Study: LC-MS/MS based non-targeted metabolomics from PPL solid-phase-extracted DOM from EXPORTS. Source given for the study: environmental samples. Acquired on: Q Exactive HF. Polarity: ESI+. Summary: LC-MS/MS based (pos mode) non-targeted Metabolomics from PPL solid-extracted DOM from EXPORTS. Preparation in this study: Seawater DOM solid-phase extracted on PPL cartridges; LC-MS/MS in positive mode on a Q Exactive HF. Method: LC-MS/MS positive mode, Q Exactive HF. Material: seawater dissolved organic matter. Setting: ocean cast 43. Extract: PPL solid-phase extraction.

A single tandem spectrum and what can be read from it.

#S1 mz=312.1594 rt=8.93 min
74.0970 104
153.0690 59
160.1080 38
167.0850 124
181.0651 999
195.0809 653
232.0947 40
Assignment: Ion C19H22NO3+, likely [M+H]+ of C19H21NO3; structure open. (p = 0.90).
Assigned peaks: 74.0970 C4H12N+; 181.0651 C13H9O+; 195.0809 C14H11O+
